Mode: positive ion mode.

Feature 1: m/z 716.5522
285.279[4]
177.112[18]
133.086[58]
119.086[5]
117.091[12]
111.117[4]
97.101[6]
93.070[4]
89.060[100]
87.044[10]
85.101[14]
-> [M+NH4]+ of C36H74O12; a weak lead is CCCCCCCCCCCCCCOCCOCCOCCOCCOCCOCCOCCOCCOCCOCCOCCO or something close to it. Likely class: Organooxygen compounds. Elutes at 11.4 min.
Candidates for C36H74O12 [M+NH4]+, with the chance of each: 68% CCCCCCCCCCCCCCOCCOCCOCCOCCOCCOCCOCCOCCOCCOCCOCCO | 32% none of these
Peak assignments: 285.279 C18H37O2+ | 177.112 C8H17O4+ | 119.086 C9H11+ | 117.091 C6H13O2+ | 111.117 C8H15+ | 97.101 C7H13+ | 93.070 C7H9+ | 89.060 C4H9O2+ | 87.044 C4H7O2+ | 85.101 C6H13+

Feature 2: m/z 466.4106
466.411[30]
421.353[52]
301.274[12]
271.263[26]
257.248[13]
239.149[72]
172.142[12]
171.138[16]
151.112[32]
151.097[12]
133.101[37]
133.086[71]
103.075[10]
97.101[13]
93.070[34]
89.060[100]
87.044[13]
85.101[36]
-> [M+NH4]+ of C25H52O6; a weak lead is CCCCCCCCCCCCCCCOCCOCCOCCOCCOCCO or something close to it. Elutes at 11.2 min.
Candidates for C25H52O6 [M+NH4]+, with the chance of each: 44% CCCCCCCCCCCCCCCOCCOCCOCCOCCOCCO | 56% none of these
Peak assignments: 466.411 C25H56NO6+ precursor | 421.353 C23H49O6+ loss of C2H7N | 239.149 C10H23O6+ | 171.138 C10H19O2+ | 151.112 C10H15O+ | 151.097 C6H15O4+ | 103.075 C5H11O2+ | 97.101 C7H13+ | 93.070 C7H9+ | 87.044 C4H7O2+ | 85.101 C6H13+

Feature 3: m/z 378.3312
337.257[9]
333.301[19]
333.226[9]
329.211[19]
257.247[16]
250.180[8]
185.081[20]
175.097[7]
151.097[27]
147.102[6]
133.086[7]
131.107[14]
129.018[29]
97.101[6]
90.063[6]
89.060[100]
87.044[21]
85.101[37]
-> Low-mass fragments fit 151.097 C6H15O4+, 147.102 C7H15O3+, 131.107 C7H15O2+, 129.018 C5H5O4+, 97.101 C7H13+, 89.060 C4H9O2+, 87.044 C4H7O2+, 85.101 C6H13+. Often a marker: 89.060 (polyethylene glycol unit); isomers are possible. Formula: undetermined. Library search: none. Elutes at 11.2 min.

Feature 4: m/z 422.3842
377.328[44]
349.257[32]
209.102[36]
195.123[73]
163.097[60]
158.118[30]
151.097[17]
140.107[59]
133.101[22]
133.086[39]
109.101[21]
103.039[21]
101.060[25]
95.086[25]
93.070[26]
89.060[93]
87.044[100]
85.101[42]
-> Ion formula probably C23H52NO5+. A better scan would help confirm this. Elutes at 11.2 min.
Peak assignments: 195.123 C8H19O5+ | 163.097 C7H15O4+ | 158.118 C8H16NO2+ | 151.097 C6H15O4+ | 109.101 C8H13+ | 103.039 C4H7O3+ | 101.060 C5H9O2+ | 95.086 C7H11+ | 93.070 C7H9+ | 87.044 C4H7O2+ | 85.101 C6H13+

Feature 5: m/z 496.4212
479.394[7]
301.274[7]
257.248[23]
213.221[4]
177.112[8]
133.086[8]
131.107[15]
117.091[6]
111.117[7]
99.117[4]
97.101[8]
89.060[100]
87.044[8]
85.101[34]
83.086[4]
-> [M+NH4]+ of C26H54O7; a weak lead is 3,6,9,12,15,18-Hexaoxadotriacontan-1-ol, CCCCCCCCCCCCCCOCCOCCOCCOCCOCCOCCO or something close to it. Likely class: Organooxygen compounds. Elutes at 11.3 min.
Candidates for C26H54O7 [M+NH4]+, with the chance of each: 29% 3,6,9,12,15,18-Hexaoxadotriacontan-1-ol, CCCCCCCCCCCCCCOCCOCCOCCOCCOCCOCCO | 4% CCCCCCCCCCCCOCCOCCOCCOCCOCC(C)OCC(C)O (in silico) | 67% none of these
Peak assignments: 479.394 C26H55O7+ loss of NH3 | 257.248 C16H33O2+ | 213.221 C14H29O+ | 131.107 C7H15O2+ | 117.091 C6H13O2+ | 111.117 C8H15+ | 99.117 C7H15+ | 97.101 C7H13+ | 87.044 C4H7O2+ | 85.101 C6H13+ | 83.086 C6H11+

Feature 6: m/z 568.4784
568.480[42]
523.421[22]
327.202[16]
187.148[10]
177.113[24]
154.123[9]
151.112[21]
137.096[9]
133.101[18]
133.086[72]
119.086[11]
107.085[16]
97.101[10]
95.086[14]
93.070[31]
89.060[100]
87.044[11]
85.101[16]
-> [M+NH4]+ of C30H62O8; a weak lead is CCCCCCCCCCCCCCCCOCCOCCOCCOCCOCCOCCOCCO or something close to it. Likely class: Organooxygen compounds. Elutes at 11.4 min.
Candidates for C30H62O8 [M+NH4]+, with the chance of each: 43% CCCCCCCCCCCCCCCCOCCOCCOCCOCCOCCOCCOCCO | 57% none of these
Peak assignments: 568.480 C30H66NO8+ precursor | 523.421 C28H59O8+ loss of C2H7N | 327.202 C14H31O8+ | 187.148 C14H19+ | 154.123 C9H16NO+ | 151.112 C10H15O+ | 137.096 C9H13O+ | 119.086 C9H11+ | 107.085 C8H11+ | 97.101 C7H13+ | 95.086 C7H11+ | 93.070 C7H9+ | 87.044 C4H7O2+ | 85.101 C6H13+

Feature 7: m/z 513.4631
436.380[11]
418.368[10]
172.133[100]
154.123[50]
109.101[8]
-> Ion C30H61N2O4+, likely [M+NH4]+ of C30H57NO4; structure open. Elutes at 11.6 min.
Peak assignments: 436.380 C27H50NO3+ loss of C3H11NO | 418.368 C27H48NO2+ loss of C3H13NO2 | 172.133 C9H18NO2+ | 154.123 C9H16NO+ | 109.101 C8H13+

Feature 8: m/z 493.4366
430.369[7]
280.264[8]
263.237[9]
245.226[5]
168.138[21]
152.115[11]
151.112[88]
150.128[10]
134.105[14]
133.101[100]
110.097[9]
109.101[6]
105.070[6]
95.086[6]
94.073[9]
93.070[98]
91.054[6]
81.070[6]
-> Ion formula probably C30H57N2O3+. Another ion of the same compound would help confirm this. Elutes at 11.2 min.
Peak assignments: 430.369 C28H48NO2+ loss of C2H9NO | 280.264 C18H34NO+ | 263.237 C18H31O+ | 245.226 C18H29+ | 168.138 C10H18NO+ | 151.112 C10H15O+ | 150.128 C10H16N+ | 110.097 C7H12N+ | 109.101 C8H13+ | 105.070 C8H9+ | 95.086 C7H11+ | 93.070 C7H9+ | 91.054 C7H7+ | 81.070 C6H9+

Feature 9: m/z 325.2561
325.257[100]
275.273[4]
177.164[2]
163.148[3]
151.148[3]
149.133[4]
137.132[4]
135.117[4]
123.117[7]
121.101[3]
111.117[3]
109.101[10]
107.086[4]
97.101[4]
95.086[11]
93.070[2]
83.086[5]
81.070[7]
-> Ion formula probably C20H37OS+. Elutes at 11.3 min.
Peak assignments: 325.257 C20H37OS+ precursor | 275.273 C20H35+ loss of H2OS | 177.164 C13H21+ | 163.148 C12H19+ | 151.148 C11H19+ | 149.133 C11H17+ | 137.132 C10H17+ | 135.117 C10H15+ | 123.117 C9H15+ | 121.101 C9H13+ | 111.117 C8H15+ | 109.101 C8H13+ | 107.086 C8H11+ | 97.101 C7H13+ | 95.086 C7H11+ | 93.070 C7H9+ | 83.086 C6H11+ | 81.070 C6H9+

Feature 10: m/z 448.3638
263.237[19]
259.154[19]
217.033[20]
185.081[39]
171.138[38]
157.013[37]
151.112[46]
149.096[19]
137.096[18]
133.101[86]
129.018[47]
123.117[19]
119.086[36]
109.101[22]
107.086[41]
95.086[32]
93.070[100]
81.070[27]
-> Ion C24H50NO6+, likely [M+NH4]+ of C24H46O6; structure open. A better scan would help confirm this. Elutes at 11.2 min.
Peak assignments: 185.081 C9H13O4+ | 171.138 C10H19O2+ | 151.112 C10H15O+ | 149.096 C10H13O+ | 137.096 C9H13O+ | 129.018 C5H5O4+ | 123.117 C9H15+ | 119.086 C9H11+ | 109.101 C8H13+ | 107.086 C8H11+ | 95.086 C7H11+ | 93.070 C7H9+ | 81.070 C6H9+

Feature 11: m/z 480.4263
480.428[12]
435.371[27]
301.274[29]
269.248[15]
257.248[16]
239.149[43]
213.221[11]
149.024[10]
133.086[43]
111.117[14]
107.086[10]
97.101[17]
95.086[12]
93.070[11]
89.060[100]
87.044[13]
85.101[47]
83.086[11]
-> [M+NH4]+ of C26H54O6; a weak lead is 2-[2-[2-[2-(2-hexadecoxyethoxy)ethoxy]ethoxy]ethoxy]ethanol, CCCCCCCCCCCCCCCCOCCOCCOCCOCCOCCO or something close to it. Likely class: Organooxygen compounds. Elutes at 11.3 min.
Candidates for C26H54O6 [M+NH4]+, with the chance of each: 27% 2-[2-[2-[2-(2-hexadecoxyethoxy)ethoxy]ethoxy]ethoxy]ethanol, CCCCCCCCCCCCCCCCOCCOCCOCCOCCOCCO | 73% none of these
Peak assignments: 480.428 C26H58NO6+ precursor | 257.248 C16H33O2+ | 239.149 C10H23O6+ | 213.221 C14H29O+ | 111.117 C8H15+ | 107.086 C8H11+ | 97.101 C7H13+ | 95.086 C7H11+ | 93.070 C7H9+ | 87.044 C4H7O2+ | 85.101 C6H13+ | 83.086 C6H11+

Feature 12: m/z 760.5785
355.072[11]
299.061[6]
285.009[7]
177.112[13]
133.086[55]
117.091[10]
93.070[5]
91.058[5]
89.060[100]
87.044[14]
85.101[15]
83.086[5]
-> [M+NH4]+ of C38H78O13; a weak lead is CCCCCCCCCCCCCCOCCOCCOCCOCCOCCOCCOCCOCCOCCOCCOCCOCCO or something close to it. Likely class: Organooxygen compounds. Elutes at 11.4 min.
Candidates for C38H78O13 [M+NH4]+, with the chance of each: 61% CCCCCCCCCCCCCCOCCOCCOCCOCCOCCOCCOCCOCCOCCOCCOCCOCCO | 39% none of these
Peak assignments: 299.061 C9H15O11+ | 177.112 C8H17O4+ | 117.091 C6H13O2+ | 93.070 C7H9+ | 89.060 C4H9O2+ | 87.044 C4H7O2+ | 85.101 C6H13+ | 83.086 C6H11+

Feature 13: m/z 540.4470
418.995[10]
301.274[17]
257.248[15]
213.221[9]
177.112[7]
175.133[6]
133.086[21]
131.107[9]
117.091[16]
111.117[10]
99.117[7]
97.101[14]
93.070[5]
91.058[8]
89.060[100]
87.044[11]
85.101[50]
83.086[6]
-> [M+NH4]+ of C28H58O8; a weak lead is CCCCCCCCCCCCCCOCCOCCOCCOCCOCCOCCOCCO or something close to it. Likely class: Organooxygen compounds. Elutes at 11.3 min.
Candidates for C28H58O8 [M+NH4]+, with the chance of each: 16% CCCCCCCCCCCCCCOCCOCCOCCOCCOCCOCCOCCO | 6% CCCCCCCCCCCCOCC(C)OCC(C)OCCOCCOCCOCCOCCO | 78% none of these
Peak assignments: 257.248 C16H33O2+ | 213.221 C14H29O+ | 175.133 C9H19O3+ | 131.107 C7H15O2+ | 117.091 C6H13O2+ | 111.117 C8H15+ | 99.117 C7H15+ | 97.101 C7H13+ | 93.070 C7H9+ | 87.044 C4H7O2+ | 85.101 C6H13+ | 83.086 C6H11+

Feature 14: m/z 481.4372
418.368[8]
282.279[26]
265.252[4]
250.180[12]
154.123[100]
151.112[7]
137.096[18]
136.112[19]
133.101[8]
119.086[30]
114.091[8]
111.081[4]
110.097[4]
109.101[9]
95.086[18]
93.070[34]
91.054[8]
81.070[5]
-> Ion formula probably C29H57N2O3+. Elutes at 11.4 min.
Peak assignments: 418.368 C27H48NO2+ loss of C2H9NO | 282.279 C18H36NO+ | 265.252 C18H33O+ | 250.180 C15H24NO2+ | 154.123 C9H16NO+ | 151.112 C10H15O+ | 137.096 C9H13O+ | 136.112 C9H14N+ | 119.086 C9H11+ | 114.091 C6H12NO+ | 111.081 C7H11O+ | 110.097 C7H12N+ | 109.101 C8H13+ | 95.086 C7H11+ | 93.070 C7H9+ | 91.054 C7H7+ | 81.070 C6H9+

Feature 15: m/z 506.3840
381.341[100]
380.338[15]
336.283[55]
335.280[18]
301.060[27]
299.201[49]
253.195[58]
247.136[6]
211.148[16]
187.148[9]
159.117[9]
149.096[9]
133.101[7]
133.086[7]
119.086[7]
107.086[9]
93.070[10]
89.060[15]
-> Ion formula probably C30H52NO5+. Elutes at 11.1 min.

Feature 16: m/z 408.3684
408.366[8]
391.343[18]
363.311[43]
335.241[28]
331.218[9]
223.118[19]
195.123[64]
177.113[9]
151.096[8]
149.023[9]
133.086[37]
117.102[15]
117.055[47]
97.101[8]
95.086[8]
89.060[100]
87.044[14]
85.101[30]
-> Ion C22H50NO5+, likely [M+NH4]+ of C22H46O5; structure open. Likely class: Organooxygen compounds. Elutes at 11.2 min.
Candidates for C22H46O5 [M+NH4]+, with the chance of each: 49% 2-[2-[2-(2-tetradecoxyethoxy)ethoxy]ethoxy]ethanol, CCCCCCCCCCCCCCOCCOCCOCCOCCO | 51% none of these
Peak assignments: 408.366 C22H50NO5+ precursor | 391.343 C22H47O5+ loss of NH3 | 363.311 C20H43O5+ loss of C2H7N | 195.123 C8H19O5+ | 151.096 C6H15O4+ | 117.055 C5H9O3+ | 97.101 C7H13+ | 95.086 C7H11+ | 87.044 C4H7O2+ | 85.101 C6H13+

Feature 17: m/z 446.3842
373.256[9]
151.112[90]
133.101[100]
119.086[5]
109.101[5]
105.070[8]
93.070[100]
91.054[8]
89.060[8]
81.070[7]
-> Ion C25H52NO5+, likely [M+NH4]+ of C25H48O5; structure open. A better scan would help confirm this. Elutes at 11.4 min.
Peak assignments: 151.112 C10H15O+ | 119.086 C9H11+ | 109.101 C8H13+ | 105.070 C8H9+ | 93.070 C7H9+ | 91.054 C7H7+ | 81.070 C6H9+

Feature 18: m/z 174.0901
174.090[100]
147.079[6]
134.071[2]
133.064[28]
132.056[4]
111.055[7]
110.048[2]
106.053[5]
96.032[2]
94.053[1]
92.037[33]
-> Neutral losses: HCN to 147.079. Low-mass fragments fit 134.071 C7H8N3+, 132.056 C7H6N3+. Formula: undetermined. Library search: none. Elutes at 11.4 min.

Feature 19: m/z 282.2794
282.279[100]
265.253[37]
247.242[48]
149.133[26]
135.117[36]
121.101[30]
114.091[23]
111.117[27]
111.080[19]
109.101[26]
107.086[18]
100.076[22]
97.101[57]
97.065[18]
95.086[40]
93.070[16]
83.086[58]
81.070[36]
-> Tentatively the lipid FA 18:1 amide (C18H35NO, [M+H]+). Elutes at 11.3 min.
Peak assignments: 282.279 C18H36NO+ precursor | 265.253 C18H33O+ loss of NH3 | 247.242 C18H31+ loss of H2O + NH3 | 149.133 C11H17+ | 135.117 C10H15+ | 121.101 C9H13+ | 114.091 C6H12NO+ | 111.117 C8H15+ | 111.080 C7H11O+ | 109.101 C8H13+ | 107.086 C8H11+ | 100.076 C5H10NO+ | 97.101 C7H13+ | 97.065 C6H9O+ | 95.086 C7H11+ | 93.070 C7H9+ | 83.086 C6H11+ | 81.070 C6H9+

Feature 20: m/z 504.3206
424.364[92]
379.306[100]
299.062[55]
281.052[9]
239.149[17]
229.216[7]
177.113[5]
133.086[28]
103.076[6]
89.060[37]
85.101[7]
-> Neutral losses: SO3 to 424.364. Low-mass fragments fit 103.076 C5H11O2+, 89.060 C4H9O2+, 85.101 C6H13+. Often a marker: 89.060 (polyethylene glycol unit); isomers are possible. Formula: undetermined. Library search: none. Elutes at 11.3 min.

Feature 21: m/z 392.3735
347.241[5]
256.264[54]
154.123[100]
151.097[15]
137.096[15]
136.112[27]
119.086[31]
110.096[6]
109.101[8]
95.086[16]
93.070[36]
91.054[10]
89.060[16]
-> Ion formula probably C22H50NO4+. A better scan would help confirm this. Elutes at 11.4 min.
Peak assignments: 154.123 C9H16NO+ | 151.097 C6H15O4+ | 137.096 C9H13O+ | 119.086 C9H11+ | 109.101 C8H13+ | 95.086 C7H11+ | 93.070 C7H9+ | 91.054 C7H7+

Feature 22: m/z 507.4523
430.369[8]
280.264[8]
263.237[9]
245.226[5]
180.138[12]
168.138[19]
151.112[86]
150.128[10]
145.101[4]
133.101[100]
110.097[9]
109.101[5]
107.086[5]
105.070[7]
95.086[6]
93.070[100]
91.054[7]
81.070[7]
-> Ion formula probably C31H59N2O3+. Another ion of the same compound would help confirm this. Elutes at 11.5 min.
Peak assignments: 430.369 C28H48NO2+ loss of C3H11NO | 280.264 C18H34NO+ | 263.237 C18H31O+ | 245.226 C18H29+ | 180.138 C11H18NO+ | 168.138 C10H18NO+ | 151.112 C10H15O+ | 150.128 C10H16N+ | 145.101 C11H13+ | 110.097 C7H12N+ | 109.101 C8H13+ | 107.086 C8H11+ | 105.070 C8H9+ | 95.086 C7H11+ | 93.070 C7H9+ | 91.054 C7H7+ | 81.070 C6H9+

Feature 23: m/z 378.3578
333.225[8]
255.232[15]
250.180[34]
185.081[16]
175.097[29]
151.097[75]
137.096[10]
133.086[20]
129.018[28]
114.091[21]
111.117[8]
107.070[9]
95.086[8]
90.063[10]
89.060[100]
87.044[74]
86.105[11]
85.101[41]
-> Ion formula probably C21H48NO4+. Likely class: Organooxygen compounds. Elutes at 11.1 min.
Peak assignments: 151.097 C6H15O4+ | 137.096 C9H13O+ | 111.117 C8H15+ | 107.070 C4H11O3+ | 95.086 C7H11+ | 87.044 C4H7O2+ | 85.101 C6H13+

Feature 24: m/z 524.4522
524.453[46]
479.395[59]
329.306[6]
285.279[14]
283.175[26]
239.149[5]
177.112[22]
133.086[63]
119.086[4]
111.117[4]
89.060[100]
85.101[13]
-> Ion C28H62NO7+, likely [M+NH4]+ of C28H58O7; structure open. Elutes at 11.4 min.
Candidates for C28H58O7 [M+NH4]+, with the chance of each: 50% CCCCCCCCCCCCCCCCOCCOCCOCCOCCOCCOCCO | 50% none of these
Peak assignments: 524.453 C28H62NO7+ precursor | 479.395 C26H55O7+ loss of C2H7N | 285.279 C18H37O2+ | 283.175 C12H27O7+ | 239.149 C10H23O6+ | 119.086 C9H11+ | 111.117 C8H15+ | 85.101 C6H13+

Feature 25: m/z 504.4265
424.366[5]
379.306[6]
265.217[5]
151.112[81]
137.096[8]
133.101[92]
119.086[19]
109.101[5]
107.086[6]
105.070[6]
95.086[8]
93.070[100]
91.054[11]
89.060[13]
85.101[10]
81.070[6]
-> Ranked ion formulas (unconfirmed): C28H58NO6+ 0.88. Top candidate: [M+NH4]+ of C28H54O6. Assuming C28H58NO6+: fragments: 379.306 C20H43O6+, 265.217 C17H29O2+, 151.112 C10H15O+, 137.096 C9H13O+, 119.086 C9H11+, 109.101 C8H13+, 107.086 C8H11+, 105.070 C8H9+, 95.086 C7H11+, 93.070 C7H9+, 91.054 C7H7+, 85.101 C6H13+, 81.070 C6H9+. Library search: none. Elutes at 11.6 min.

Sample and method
Source given for the study: environmental samples
Acquired on: Q Exactive
Study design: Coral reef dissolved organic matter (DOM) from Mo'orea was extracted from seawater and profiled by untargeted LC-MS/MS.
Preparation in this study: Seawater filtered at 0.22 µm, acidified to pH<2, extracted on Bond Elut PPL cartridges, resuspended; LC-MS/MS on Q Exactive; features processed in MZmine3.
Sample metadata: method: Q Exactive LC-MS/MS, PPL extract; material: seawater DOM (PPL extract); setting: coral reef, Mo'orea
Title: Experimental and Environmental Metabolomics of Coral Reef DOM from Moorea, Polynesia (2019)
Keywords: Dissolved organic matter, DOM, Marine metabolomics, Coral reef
